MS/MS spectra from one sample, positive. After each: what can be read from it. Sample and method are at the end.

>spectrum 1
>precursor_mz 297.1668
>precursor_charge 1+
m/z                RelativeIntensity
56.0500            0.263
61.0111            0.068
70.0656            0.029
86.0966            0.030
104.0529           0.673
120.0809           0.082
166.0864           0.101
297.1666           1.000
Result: Fragments with one fitting formula: 120.0809 C8H10N+, 56.0500 C3H6N+. tR 2.1 min.

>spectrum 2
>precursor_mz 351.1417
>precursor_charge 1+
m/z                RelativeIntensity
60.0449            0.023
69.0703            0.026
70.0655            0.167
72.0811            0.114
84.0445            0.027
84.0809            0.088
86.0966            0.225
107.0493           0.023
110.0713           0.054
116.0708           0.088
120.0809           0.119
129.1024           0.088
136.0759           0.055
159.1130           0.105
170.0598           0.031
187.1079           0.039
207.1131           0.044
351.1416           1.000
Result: Fragments with one fitting formula: 120.0809 C8H10N+, 116.0708 C5H10NO2+, 86.0966 C5H12N+, 84.0809 C5H10N+, 84.0445 C4H6NO+, 72.0811 C4H10N+, 70.0655 C4H8N+, 69.0703 C5H9+, 60.0449 C2H6NO+. tR 2.1 min.

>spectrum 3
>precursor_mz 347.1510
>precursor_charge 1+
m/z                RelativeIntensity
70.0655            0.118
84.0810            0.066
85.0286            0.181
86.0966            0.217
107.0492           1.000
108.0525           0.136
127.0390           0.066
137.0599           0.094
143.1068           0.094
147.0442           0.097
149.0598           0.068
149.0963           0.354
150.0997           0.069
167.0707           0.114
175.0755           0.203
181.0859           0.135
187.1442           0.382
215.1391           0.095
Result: Fragments with one fitting formula: 86.0966 C5H12N+, 85.0286 C4H5O2+, 84.0810 C5H10N+, 70.0655 C4H8N+. tR 2.1 min.

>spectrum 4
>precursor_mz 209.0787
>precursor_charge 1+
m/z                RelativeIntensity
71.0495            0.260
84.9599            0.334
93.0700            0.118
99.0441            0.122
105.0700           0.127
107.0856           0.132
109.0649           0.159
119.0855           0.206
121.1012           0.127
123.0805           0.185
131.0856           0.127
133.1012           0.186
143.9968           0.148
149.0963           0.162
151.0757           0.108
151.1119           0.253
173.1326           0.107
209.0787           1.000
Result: Fragments with one fitting formula: 107.0856 C8H11+, 93.0700 C7H9+, 71.0495 C4H7O+. tR 2.0 min.

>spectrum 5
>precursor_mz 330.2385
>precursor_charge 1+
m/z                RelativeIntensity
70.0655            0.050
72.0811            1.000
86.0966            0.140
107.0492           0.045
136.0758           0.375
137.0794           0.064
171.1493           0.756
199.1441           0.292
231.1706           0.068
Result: C16H32N3O4+; most likely C16H31N3O4 as [M+H]+. No structure assigned. Estimated probability 0.96. tR 2.1 min.
Peak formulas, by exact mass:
m/z 231.1706 C11H23N2O3+
m/z 199.1441 C10H19N2O2+
m/z 171.1493 C9H19N2O+
m/z 136.0758 C8H10NO+
m/z 107.0492 C7H7O+
m/z 86.0966 C5H12N+
m/z 72.0811 C4H10N+
m/z 70.0655 C4H8N+
Chance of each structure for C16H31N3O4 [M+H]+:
Val-Val-Leu, CC(C)CC(NC(=O)C(NC(=O)C(N)C(C)C)C(C)C)C(=O)O (0.29)
Val-Val-Ile, CCC(C)C(NC(=O)C(NC(=O)C(N)C(C)C)C(C)C)C(=O)O (0.18)
other (0.53)

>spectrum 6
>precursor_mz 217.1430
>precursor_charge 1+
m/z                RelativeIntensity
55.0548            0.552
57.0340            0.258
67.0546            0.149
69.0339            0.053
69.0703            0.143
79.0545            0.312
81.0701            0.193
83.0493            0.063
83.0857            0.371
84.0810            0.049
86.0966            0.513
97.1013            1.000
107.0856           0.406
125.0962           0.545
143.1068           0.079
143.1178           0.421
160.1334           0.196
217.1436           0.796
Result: Fragments with one fitting formula: 97.1013 C7H13+, 86.0966 C5H12N+, 83.0857 C6H11+, 81.0701 C6H9+, 69.0703 C5H9+, 69.0339 C4H5O+, 67.0546 C5H7+, 57.0340 C3H5O+, 55.0548 C4H7+. tR 2.3 min.

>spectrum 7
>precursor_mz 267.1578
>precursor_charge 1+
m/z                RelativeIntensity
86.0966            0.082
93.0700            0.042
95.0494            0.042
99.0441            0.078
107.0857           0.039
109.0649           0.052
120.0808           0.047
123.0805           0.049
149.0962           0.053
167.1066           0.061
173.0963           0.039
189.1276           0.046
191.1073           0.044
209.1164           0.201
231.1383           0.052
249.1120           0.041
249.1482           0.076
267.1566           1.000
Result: Mass differences fit H2O to 249.1482. Fragments with one fitting formula: 120.0808 C8H10N+, 107.0857 C8H11+, 93.0700 C7H9+, 86.0966 C5H12N+. tR 2.0 min.

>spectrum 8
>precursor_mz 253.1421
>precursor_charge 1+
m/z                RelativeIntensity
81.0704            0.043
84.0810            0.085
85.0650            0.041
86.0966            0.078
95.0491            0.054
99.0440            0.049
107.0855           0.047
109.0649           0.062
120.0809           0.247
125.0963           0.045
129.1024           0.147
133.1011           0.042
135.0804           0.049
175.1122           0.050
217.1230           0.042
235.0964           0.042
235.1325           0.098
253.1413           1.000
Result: Mass differences fit H2O to 235.1325, C6H10O4 to 107.0855. Fragments with one fitting formula: 120.0809 C8H10N+, 107.0855 C8H11+, 86.0966 C5H12N+, 85.0650 C5H9O+, 84.0810 C5H10N+, 81.0704 C6H9+. tR 2.2 min.

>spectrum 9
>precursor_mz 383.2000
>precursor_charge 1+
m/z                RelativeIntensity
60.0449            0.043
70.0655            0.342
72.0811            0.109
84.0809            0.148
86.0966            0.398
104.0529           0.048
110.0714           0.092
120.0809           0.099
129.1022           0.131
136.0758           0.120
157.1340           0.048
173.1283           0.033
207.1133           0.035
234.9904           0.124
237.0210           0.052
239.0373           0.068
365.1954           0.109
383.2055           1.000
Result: Fragments with one fitting formula: 157.1340 C8H17N2O+, 120.0809 C8H10N+, 86.0966 C5H12N+, 84.0809 C5H10N+, 72.0811 C4H10N+, 70.0655 C4H8N+, 60.0449 C2H6NO+. Tentative formulas, best first: C19H31N2O4S+ 0.18. tR 2.2 min.

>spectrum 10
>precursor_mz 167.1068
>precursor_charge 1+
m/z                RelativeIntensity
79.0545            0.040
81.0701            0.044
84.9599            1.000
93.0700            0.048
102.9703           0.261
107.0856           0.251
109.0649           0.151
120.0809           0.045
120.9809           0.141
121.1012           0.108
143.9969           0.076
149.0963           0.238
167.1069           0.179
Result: C10H15O2+; most likely C10H14O2 as [M+H]+. No structure assigned. tR 2.2 min.

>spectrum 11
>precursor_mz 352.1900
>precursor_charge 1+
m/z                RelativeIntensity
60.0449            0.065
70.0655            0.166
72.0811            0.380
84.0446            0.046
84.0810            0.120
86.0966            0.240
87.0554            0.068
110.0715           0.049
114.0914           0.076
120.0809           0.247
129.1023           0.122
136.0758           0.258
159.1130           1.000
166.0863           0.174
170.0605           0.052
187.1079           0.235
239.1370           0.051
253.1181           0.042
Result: Fragments with one fitting formula: 120.0809 C8H10N+, 87.0554 C3H7N2O+, 86.0966 C5H12N+, 84.0810 C5H10N+, 72.0811 C4H10N+, 70.0655 C4H8N+, 60.0449 C2H6NO+. Tentative formulas, best first: C14H30N3O5S+ 0.17. tR 2.1 min.

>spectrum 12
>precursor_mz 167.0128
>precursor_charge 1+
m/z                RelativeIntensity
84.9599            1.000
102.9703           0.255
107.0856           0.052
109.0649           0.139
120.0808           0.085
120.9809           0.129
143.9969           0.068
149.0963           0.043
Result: Likely inorganic or metal-containing ion. Estimated probability 0.80. tR 2.0 min.

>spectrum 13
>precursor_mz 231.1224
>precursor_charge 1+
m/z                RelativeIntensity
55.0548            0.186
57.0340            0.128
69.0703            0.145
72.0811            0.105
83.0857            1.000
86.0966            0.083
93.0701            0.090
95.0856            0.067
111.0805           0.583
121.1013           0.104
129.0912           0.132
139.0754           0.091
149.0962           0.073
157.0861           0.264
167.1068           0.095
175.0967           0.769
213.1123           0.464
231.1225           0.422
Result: C11H19O5+; most likely C11H18O5 as [M+H]+. No structure assigned. Estimated probability 0.89. tR 2.2 min.
Peak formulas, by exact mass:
m/z 231.1225 C11H19O5+ (precursor)
m/z 213.1123 C11H17O4+
m/z 175.0967 C8H15O4+
m/z 167.1068 C10H15O2+
m/z 157.0861 C8H13O3+
m/z 149.0962 C10H13O+
m/z 139.0754 C8H11O2+
m/z 129.0912 C7H13O2+
m/z 111.0805 C7H11O+
m/z 95.0856 C7H11+
m/z 93.0701 C7H9+
m/z 83.0857 C6H11+
m/z 69.0703 C5H9+
m/z 57.0340 C3H5O+
m/z 55.0548 C4H7+
Chance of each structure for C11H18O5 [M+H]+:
8-(oxiran-2-ylmethoxy)-8-oxooctanoic acid, O=C(O)CCCCCCC(=O)OCC1CO1 (0.28)
other (0.72)

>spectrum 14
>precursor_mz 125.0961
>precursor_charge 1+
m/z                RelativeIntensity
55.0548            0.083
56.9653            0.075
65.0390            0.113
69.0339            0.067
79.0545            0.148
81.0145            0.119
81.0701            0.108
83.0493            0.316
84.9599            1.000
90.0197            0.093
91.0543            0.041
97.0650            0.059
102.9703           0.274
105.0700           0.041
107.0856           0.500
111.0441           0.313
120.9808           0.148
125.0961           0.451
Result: C8H13O+; most likely C8H12O as [M+H]+. No structure assigned. Much of the strong signal is not assigned to this ion. tR 2.1 min.

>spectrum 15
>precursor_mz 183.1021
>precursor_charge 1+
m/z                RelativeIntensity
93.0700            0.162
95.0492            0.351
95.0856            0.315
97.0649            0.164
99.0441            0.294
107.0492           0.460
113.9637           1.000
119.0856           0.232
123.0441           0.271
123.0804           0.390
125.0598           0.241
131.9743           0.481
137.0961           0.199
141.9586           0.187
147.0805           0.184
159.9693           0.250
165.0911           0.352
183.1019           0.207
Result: C10H15O3+; most likely C10H14O3 as [M+H]+. No structure assigned. Estimated probability 0.79. tR 2.2 min.
Peak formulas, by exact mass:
m/z 183.1019 C10H15O3+ (precursor)
m/z 165.0911 C10H13O2+
m/z 147.0805 C10H11O+
m/z 137.0961 C9H13O+
m/z 125.0598 C7H9O2+
m/z 123.0804 C8H11O+
m/z 123.0441 C7H7O2+
m/z 119.0856 C9H11+
m/z 107.0492 C7H7O+
m/z 99.0441 C5H7O2+
m/z 97.0649 C6H9O+
m/z 95.0856 C7H11+
m/z 95.0492 C6H7O+
m/z 93.0700 C7H9+

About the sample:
Species: Homo sapiens
Acquired on: Q Exactive
Study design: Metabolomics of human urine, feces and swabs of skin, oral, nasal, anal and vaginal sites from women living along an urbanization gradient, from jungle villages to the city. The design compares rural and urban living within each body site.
Sample: clinical group: healthy; material: vagina; method: C18 positive ESI, Q Exactive; extract: ethanol-water (9:1)
Data set: Amerindians UrbanizationGradient
Repository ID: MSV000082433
